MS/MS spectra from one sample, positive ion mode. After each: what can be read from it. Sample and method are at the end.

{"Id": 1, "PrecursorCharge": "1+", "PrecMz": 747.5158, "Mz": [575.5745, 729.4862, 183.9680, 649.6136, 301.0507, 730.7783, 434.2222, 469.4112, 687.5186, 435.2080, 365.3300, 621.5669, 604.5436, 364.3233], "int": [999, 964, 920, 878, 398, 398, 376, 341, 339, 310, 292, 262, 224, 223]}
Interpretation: Ion formula probably C40H76O10P+. This ion alone may not settle the call. It comes off at 44.0 min.

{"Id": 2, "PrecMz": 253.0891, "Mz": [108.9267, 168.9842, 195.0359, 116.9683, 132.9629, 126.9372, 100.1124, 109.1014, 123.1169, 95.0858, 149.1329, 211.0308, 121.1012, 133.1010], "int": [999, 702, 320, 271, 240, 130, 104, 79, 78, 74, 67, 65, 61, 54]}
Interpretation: By mass alone: 149.1329 C11H17+, 133.1010 C10H13+, 123.1169 C9H15+, 121.1012 C9H13+, 109.1014 C8H13+, 95.0858 C7H11+. No confident formula. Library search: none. It comes off at 44.4 min.

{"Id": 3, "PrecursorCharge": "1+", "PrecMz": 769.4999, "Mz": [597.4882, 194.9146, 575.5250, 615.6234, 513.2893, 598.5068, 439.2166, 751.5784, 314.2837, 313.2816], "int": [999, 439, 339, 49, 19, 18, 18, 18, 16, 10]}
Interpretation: Ion C42H74O10P+, likely [M+H]+ of C42H73O10P; structure open. Confidence 0.72. It comes off at 43.9 min.

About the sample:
Species: Mus musculus
Acquired on: LTQ Orbitrap Velos Pro
Sample: method: lipidomics LC-MS/MS positive mode, LTQ Orbitrap Velos Pro; treatment: mock inoculation (PBS); material: lung; time: 7 days
Study: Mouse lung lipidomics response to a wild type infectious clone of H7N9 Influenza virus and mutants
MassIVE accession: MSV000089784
